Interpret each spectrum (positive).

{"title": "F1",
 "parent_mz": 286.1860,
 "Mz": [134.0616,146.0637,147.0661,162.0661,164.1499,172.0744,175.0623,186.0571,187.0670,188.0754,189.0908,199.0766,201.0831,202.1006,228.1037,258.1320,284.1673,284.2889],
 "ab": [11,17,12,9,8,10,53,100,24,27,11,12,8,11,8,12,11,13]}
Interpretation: Reads as calcium adduct ion (CaC17H28N+). A better scan would help confirm this. Confidence 0.67. Eluted at 6.4 min.

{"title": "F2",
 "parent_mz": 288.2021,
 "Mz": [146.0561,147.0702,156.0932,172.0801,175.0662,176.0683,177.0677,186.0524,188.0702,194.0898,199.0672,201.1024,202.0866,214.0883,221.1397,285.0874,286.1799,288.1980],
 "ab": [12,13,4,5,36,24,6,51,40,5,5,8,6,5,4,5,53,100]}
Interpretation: Reads as calcium adduct ion (CaC17H30N+). Confidence 0.56. Eluted at 6.1 min.

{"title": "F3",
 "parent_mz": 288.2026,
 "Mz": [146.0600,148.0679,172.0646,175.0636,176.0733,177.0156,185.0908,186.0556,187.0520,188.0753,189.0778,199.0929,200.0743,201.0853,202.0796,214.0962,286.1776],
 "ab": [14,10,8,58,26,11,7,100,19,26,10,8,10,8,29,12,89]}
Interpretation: Reads as calcium adduct ion (CaC17H30N+). Confidence 0.56. Eluted at 7.6 min.

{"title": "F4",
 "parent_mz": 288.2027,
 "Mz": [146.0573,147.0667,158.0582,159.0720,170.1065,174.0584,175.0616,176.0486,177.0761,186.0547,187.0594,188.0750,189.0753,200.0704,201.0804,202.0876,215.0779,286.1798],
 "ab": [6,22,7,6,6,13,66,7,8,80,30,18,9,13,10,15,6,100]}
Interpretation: Reads as calcium adduct ion (CaC17H30N+). Confidence 0.56. Eluted at 6.7 min.

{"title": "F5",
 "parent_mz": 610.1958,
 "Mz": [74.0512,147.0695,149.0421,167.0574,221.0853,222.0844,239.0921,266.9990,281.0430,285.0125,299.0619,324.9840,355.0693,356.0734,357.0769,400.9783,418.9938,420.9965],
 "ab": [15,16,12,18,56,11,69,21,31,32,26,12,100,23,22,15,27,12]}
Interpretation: Likely siloxane background ion. Confidence 0.95. Eluted at 8.2 min.

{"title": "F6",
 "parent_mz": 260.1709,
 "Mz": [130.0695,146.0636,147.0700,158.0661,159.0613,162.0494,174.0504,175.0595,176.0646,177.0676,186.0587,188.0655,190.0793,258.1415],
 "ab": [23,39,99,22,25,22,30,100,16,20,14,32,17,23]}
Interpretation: Reads as calcium adduct ion (CaC15H26N+). A better scan would help confirm this. Confidence 0.70. Eluted at 6.7 min.

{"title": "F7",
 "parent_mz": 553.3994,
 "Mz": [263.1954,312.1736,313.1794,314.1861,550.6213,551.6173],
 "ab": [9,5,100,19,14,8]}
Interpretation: Tentative composition C30H58NaO5S+. Confidence 0.67. Eluted at 7.6 min.
Ranked candidates for C30H58O5S [M+Na]+: Didodecyl 3,3'-sulphinylbispropionate, CCCCCCCCCCCCOC(=O)CC[S+]([O-])CCC(=O)OCCCCCCCCCCCC, p=0.35; other, p=0.65
Annotated peaks: 263.1954 C15H28NaO2+; 313.1794 C15H30NaO3S+

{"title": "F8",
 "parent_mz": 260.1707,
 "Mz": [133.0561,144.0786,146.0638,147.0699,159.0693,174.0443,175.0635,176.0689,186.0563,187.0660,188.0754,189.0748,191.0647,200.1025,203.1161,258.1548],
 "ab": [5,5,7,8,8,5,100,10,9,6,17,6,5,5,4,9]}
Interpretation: Reads as calcium adduct ion (CaC15H26N+). A better scan would help confirm this. Confidence 0.70. Eluted at 7.2 min.

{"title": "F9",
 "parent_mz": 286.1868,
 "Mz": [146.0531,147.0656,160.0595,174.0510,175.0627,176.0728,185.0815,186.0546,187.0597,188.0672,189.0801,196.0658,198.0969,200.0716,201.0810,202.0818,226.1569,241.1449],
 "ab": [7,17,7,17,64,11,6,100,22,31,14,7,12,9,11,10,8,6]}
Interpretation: Reads as calcium adduct ion (CaC17H28N+). A better scan would help confirm this. Confidence 0.71. Eluted at 7.1 min.

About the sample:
Organism: Pseudomonas aeruginosa
MS platform: microTOF LC
Preparation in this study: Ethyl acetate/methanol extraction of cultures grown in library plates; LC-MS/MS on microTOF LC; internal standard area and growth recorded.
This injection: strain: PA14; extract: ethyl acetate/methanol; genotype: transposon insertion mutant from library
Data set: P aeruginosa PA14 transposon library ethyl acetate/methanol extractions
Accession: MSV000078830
